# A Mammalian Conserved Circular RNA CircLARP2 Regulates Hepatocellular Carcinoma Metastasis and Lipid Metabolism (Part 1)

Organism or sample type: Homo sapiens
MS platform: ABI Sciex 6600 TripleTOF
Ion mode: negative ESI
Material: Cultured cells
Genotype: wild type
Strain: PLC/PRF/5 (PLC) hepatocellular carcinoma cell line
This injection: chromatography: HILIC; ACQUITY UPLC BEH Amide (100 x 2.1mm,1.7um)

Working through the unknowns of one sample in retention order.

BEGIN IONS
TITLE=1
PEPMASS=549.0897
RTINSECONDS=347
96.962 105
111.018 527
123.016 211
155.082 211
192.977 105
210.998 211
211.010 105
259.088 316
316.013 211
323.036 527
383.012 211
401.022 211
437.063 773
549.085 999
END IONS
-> Best ion formula, uncertain: C18H22N4O14P-.
Annotated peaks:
- 549.085: C18H22N4O14P- (precursor)
- 155.082: C7H11N2O2-
Possible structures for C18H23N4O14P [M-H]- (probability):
- Uridylyl-(3',5')-uridine, O=c1ccn(C2OC(COP(=O)(O)OC3C(CO)OC(n4ccc(=O)[nH]c4=O)C3O)C(O)C2O)c(=O)[nH]1: 44%
- something else: 56%

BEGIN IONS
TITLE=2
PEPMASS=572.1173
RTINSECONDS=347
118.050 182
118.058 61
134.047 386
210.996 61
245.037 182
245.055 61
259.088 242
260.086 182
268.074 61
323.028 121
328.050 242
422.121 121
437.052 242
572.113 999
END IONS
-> Best ion formula, uncertain: C19H23N7O12P-.
Annotated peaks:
- 572.113: C19H23N7O12P- (precursor)
- 118.050: C4H8NO3-
Possible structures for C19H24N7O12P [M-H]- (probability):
- Nc1ncnc2c1ncn2C1OC(CO)C(OP(=O)(O)OCC2OC(n3ccc(=O)[nH]c3=O)C(O)C2O)C1O: 25%
- Uridylyladenosine, Nc1ncnc2c1ncn2C1OC(COP(=O)(O)OC2C(CO)OC(n3ccc(=O)[nH]c3=O)C2O)C(O)C1O: 9%
- Nc1ncnc2c1ncn2C1OC(COP(=O)(O)OC2C(O)C(CO)OC2n2ccc(O)nc2=O)C(O)C1O: 7%
- Nc1ncnc2c1ncn2C1OC(CO)C(O)C1OP(=O)(O)OCC1OC(n2ccc(=O)[nH]c2=O)C(O)C1O: 4%
- something else: 55%

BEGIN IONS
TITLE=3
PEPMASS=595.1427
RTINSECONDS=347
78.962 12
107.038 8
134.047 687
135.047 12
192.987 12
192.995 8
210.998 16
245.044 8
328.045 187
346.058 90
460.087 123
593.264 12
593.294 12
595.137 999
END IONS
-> Tentatively Nc1ncnc2c1ncn2C1OC(COP(=O)(O)OC2C(CO)OC(n3cnc4c(N)ncnc43)C2O)C(O)C1O or a related isomer (C20H25N10O10P, [M-H]-).
Possible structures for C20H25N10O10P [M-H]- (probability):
- Nc1ncnc2c1ncn2C1OC(COP(=O)(O)OC2C(CO)OC(n3cnc4c(N)ncnc43)C2O)C(O)C1O: 41%
- Nc1ncnc2c1ncn2C1OC(COP(=O)(O)OCC2OC(n3cnc4c(N)ncnc43)C(O)C2O)C(O)C1O: 9%
- Nc1ncnc2c1ncn2C1OC(COP(=O)(O)OC2C(O)C(CO)OC2n2cnc3c(N)ncnc32)C(O)C1O: 8%
- COC1OC(n2cnc3c(N)ncnc32)C(O)C1OP(=O)(O)OCC1OC(n2cnc3c(N)ncnc32)C(O)C1O: 6%
- something else: 36%

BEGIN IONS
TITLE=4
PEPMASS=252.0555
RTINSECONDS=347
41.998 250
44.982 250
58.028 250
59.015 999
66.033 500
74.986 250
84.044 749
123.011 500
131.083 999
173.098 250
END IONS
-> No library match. No formula scored well. Precursor loses C5H7NO3 to 123.011. Fragments with one fitting formula: 59.015 C2H3O2-.

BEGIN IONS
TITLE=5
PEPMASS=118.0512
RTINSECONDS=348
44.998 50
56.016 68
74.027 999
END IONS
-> The ion is C4H8NO3-. A better scan would help confirm this. Some main peaks are unassigned, so the spectrum may be mixed.

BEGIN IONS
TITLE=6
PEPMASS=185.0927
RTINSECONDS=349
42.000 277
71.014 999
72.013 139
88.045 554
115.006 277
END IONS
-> Best ion formula, uncertain: C8H13N2O3-. A better scan would help confirm this.
Annotated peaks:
- 71.014: C3H3O2-
- 42.000: CNO-

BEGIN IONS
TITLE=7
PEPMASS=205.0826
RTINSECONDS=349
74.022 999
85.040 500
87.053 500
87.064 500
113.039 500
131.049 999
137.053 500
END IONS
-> Best ion formula, uncertain: C7H13N2O5-. Some main peaks are unassigned, so the spectrum may be mixed.

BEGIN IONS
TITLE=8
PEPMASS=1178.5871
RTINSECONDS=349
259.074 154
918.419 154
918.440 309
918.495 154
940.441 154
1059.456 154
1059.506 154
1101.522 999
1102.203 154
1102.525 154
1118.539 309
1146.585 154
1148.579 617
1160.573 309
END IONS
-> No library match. No formula scored well. Precursor loses H2O to 1160.573, CH2O to 1148.579. The spectrum may be mixed.

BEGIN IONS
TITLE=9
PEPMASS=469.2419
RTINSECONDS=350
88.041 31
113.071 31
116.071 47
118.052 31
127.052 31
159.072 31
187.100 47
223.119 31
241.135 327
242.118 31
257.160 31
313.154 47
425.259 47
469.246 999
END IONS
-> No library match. No formula scored well. Fragments with one fitting formula: 116.071 C5H10NO2-, 88.041 C3H6NO2-.

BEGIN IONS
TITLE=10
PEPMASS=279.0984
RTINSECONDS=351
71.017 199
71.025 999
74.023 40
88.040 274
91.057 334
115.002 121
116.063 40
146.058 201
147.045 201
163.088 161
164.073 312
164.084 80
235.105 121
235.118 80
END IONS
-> Likely H-phe-asp-oh, NC(Cc1ccccc1)C(=O)NC(CC(=O)O)C(=O)O or a close isomer (C13H16N2O5, [M-H]-).
Annotated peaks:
- 163.088: C9H11N2O-
- 147.045: C9H7O2-
- 88.040: C3H6NO2-
- 71.025: C2H3N2O-
Possible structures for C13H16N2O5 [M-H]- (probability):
- H-phe-asp-oh, NC(Cc1ccccc1)C(=O)NC(CC(=O)O)C(=O)O: 74%
- something else: 26%

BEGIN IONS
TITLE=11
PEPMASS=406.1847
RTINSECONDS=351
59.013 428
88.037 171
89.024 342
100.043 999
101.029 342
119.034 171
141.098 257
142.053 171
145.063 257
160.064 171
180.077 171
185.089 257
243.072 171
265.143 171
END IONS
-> Best ion formula, uncertain: C16H28N3O9-. A better scan would help confirm this.

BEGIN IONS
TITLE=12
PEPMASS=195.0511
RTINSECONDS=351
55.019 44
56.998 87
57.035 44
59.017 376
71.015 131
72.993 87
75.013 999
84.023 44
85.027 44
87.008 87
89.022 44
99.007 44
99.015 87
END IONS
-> The ion is C6H11O7-. A better scan would help confirm this. Some main peaks are unassigned, so the spectrum may be mixed.

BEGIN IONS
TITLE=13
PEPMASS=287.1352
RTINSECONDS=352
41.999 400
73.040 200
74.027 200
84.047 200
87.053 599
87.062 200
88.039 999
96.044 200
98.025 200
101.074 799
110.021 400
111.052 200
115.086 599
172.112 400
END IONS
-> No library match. No formula scored well. Fragments with one fitting formula: 98.025 C4H4NO2-, 84.047 C4H6NO-, 73.040 C2H5N2O-.

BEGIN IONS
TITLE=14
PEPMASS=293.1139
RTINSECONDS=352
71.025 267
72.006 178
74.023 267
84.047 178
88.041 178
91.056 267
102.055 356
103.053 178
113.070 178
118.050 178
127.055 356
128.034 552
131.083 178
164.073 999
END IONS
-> The ion is C14H17N2O5-.
Annotated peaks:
- 131.083: C5H11N2O2-
- 128.034: C5H6NO3-
- 127.055: C10H7-
- 118.050: C4H8NO3-
- 102.055: C4H8NO2-
- 91.056: C7H7-
- 88.041: C3H6NO2-
- 84.047: C4H6NO-
- 71.025: C2H3N2O-

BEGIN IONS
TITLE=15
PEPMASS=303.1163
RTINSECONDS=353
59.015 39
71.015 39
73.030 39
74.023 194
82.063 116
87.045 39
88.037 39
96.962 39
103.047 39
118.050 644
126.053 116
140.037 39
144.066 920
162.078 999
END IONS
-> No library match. No formula scored well. Fragments with one fitting formula: 144.066 C6H10NO3-, 118.050 C4H8NO3-.

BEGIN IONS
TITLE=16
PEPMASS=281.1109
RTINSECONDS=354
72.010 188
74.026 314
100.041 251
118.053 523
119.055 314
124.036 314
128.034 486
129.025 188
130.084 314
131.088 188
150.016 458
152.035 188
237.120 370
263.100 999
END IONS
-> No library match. No formula scored well. Precursor loses H2O to 263.100, CO2 to 237.120. Fragments with one fitting formula: 100.041 C4H6NO2-, 74.026 C2H4NO2-, 72.010 C2H2NO2-.

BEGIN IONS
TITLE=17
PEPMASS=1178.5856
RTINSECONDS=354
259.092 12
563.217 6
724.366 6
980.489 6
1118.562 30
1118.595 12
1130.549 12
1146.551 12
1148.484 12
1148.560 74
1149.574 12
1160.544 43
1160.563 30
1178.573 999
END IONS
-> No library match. No formula scored well. Precursor loses CH4O to 1146.551, C2H4O2 to 1118.562.

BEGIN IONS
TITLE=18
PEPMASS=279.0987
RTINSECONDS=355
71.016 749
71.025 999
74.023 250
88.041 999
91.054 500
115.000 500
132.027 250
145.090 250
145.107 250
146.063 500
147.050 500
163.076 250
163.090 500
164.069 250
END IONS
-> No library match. No formula scored well. Fragments with one fitting formula: 88.041 C3H6NO2-, 71.025 C2H3N2O-.

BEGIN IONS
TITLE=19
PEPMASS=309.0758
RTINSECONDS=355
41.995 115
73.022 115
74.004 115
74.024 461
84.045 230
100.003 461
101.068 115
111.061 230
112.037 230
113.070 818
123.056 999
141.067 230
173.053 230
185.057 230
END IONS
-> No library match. No formula scored well. Fragments with one fitting formula: 100.003 C3H2NO3-, 84.045 C4H6NO-, 74.024 C2H4NO2-.

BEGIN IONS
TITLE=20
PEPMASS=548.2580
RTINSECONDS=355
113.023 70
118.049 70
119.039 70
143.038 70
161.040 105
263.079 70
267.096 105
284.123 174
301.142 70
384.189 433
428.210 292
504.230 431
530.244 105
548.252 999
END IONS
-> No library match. Tentative formulas, best first: C28H36F2N3O6-, score 0.11. Precursor loses H2O to 530.244.

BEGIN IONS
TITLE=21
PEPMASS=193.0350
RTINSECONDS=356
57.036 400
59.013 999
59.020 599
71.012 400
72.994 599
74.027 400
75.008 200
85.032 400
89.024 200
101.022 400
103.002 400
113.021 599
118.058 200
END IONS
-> The ion is C6H9O7-. A better scan would help confirm this. Some main peaks are unassigned, so the spectrum may be mixed.

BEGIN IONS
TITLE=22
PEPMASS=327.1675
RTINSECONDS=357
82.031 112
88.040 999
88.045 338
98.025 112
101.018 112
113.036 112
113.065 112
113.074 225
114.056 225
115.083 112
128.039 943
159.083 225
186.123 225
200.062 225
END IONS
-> Ion C14H23N4O5-, likely [M-H]- of C14H24N4O5; structure open.

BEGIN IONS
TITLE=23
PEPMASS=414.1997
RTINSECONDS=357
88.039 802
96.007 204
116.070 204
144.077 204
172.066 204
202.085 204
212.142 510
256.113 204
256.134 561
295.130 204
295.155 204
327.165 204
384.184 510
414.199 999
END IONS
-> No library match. No formula scored well. Fragments with one fitting formula: 144.077 C5H10N3O2-.

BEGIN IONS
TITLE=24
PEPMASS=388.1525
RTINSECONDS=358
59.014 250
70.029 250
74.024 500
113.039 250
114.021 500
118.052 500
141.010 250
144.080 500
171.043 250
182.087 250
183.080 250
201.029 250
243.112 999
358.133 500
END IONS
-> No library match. No formula scored well. Fragments with one fitting formula: 74.024 C2H4NO2-, 70.029 C3H4NO-, 59.014 C2H3O2-.

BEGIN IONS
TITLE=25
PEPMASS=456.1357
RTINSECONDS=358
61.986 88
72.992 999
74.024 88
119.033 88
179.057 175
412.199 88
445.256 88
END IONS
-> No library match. No formula scored well. Fragments with one fitting formula: 74.024 C2H4NO2-, 72.992 C2HO3-.

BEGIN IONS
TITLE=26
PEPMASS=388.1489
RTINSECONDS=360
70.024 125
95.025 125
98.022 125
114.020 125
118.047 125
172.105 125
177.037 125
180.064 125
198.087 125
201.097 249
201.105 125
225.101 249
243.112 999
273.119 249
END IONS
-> Best ion formula, uncertain: C17H21F3N3O4-.
Annotated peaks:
- 225.101: C11H15NO4-•
- 198.087: C8H12N3O3-
- 118.047: C5H6F2N-
- 98.022: C2H3F3N-
Possible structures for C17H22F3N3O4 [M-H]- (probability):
- CC(O)C(NC(=O)c1ccc(CN2CCNCC2)c(C(F)(F)F)c1)C(=O)O (in silico): 19%
- something else: 81%

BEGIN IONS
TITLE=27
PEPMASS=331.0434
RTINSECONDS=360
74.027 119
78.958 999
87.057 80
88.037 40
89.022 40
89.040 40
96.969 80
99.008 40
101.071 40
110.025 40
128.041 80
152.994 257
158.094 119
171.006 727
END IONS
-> Ion C9H16O11P-, likely [M-H]- of C9H17O11P; structure open. A better scan would help confirm this.
Annotated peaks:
- 171.006: C3H8O6P-
- 96.969: H2O4P-
- 78.958: O3P-

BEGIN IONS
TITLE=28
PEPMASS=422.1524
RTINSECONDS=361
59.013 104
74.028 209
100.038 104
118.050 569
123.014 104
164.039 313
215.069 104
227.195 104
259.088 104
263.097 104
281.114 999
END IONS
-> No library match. Tentative formulas, best first: C17H30NO7P2-, score 0.12. Fragments with one fitting formula: 118.050 C4H8NO3-, 59.013 C2H3O2-.

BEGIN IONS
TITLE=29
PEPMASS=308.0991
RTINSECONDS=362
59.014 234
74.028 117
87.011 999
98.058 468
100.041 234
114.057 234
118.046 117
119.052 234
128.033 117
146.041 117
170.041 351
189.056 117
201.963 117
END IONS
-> The ion is C11H18NO9-. A better scan would help confirm this.
